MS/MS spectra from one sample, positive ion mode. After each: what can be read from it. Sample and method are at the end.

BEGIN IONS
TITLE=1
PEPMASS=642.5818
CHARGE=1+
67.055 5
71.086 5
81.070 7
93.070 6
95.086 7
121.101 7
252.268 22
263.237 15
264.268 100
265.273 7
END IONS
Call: A weak lead: Cer 42:5;O2, C42H75NO3, [M+H]+. RT 10.1 min.
Peaks:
67.055: C5H7+
71.086: C5H11+
81.070: C6H9+
93.070: C7H9+
95.086: C7H11+
121.101: C9H13+
252.268: C17H34N+
263.237: C18H31O+
264.268: C18H34N+

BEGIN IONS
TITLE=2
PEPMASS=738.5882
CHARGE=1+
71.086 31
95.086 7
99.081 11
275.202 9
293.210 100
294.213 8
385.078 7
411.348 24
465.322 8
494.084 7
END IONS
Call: Small ions: 99.081 C6H11O+, 95.086 C7H11+, 71.086 C5H11+. No formula scored well. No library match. RT 10.3 min.

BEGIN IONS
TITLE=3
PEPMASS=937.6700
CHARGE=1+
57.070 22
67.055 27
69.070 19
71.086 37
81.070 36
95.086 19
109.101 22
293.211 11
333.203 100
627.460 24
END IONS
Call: Small ions: 109.101 C8H13+, 95.086 C7H11+, 81.070 C6H9+, 71.086 C5H11+, 69.070 C5H9+, 67.055 C5H7+, 57.070 C4H9+. No formula scored well. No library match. RT 10.7 min.

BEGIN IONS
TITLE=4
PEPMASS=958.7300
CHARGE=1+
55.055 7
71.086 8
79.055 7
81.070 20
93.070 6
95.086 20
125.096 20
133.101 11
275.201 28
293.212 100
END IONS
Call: Small ions: 133.101 C10H13+, 125.096 C8H13O+, 95.086 C7H11+, 93.070 C7H9+, 81.070 C6H9+, 79.055 C6H7+, 71.086 C5H11+. No formula scored well. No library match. RT 10.8 min.

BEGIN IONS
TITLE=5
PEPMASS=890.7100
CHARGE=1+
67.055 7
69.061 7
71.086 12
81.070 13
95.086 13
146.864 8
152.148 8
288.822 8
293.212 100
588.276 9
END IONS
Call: Small ions: 95.086 C7H11+, 81.070 C6H9+, 71.086 C5H11+, 67.055 C5H7+. No formula scored well. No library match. RT 10.9 min.

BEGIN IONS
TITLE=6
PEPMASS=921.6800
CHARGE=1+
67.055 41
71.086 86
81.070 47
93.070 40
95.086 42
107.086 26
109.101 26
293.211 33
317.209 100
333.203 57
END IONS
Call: Small ions: 109.101 C8H13+, 107.086 C8H11+, 95.086 C7H11+, 93.070 C7H9+, 81.070 C6H9+, 71.086 C5H11+, 67.055 C5H7+. No formula scored well. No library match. RT 11.2 min.

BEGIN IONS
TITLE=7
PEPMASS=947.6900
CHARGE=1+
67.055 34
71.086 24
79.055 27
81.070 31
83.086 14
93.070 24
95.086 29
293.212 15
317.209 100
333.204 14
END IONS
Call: Small ions: 95.086 C7H11+, 93.070 C7H9+, 83.086 C6H11+, 81.070 C6H9+, 79.055 C6H7+, 71.086 C5H11+, 67.055 C5H7+. No formula scored well. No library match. RT 11.2 min.

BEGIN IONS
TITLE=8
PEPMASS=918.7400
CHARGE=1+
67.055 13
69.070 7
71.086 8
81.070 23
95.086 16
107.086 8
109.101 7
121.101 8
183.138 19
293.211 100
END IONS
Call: Best ion formula, uncertain: C55H100NO9+. RT 11.6 min.
Peaks:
67.055: C5H7+
69.070: C5H9+
71.086: C5H11+
81.070: C6H9+
95.086: C7H11+
107.086: C8H11+
109.101: C8H13+
121.101: C9H13+
183.138: C11H19O2+
293.211: C18H29O3+

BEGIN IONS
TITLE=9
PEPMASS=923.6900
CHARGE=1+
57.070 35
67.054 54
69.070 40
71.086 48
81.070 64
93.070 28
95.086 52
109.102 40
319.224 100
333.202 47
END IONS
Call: Small ions: 109.102 C8H13+, 95.086 C7H11+, 93.070 C7H9+, 81.070 C6H9+, 71.086 C5H11+, 69.070 C5H9+, 67.054 C5H7+, 57.070 C4H9+. No formula scored well. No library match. RT 11.7 min.

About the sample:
Organism or sample type: Mus musculus
Mass spectrometer: Q Exactive
Preparation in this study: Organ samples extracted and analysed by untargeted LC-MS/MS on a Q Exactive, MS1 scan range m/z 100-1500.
Sex: female
Material: thymus
Project: ABX 3D Mouse Plates 22-28
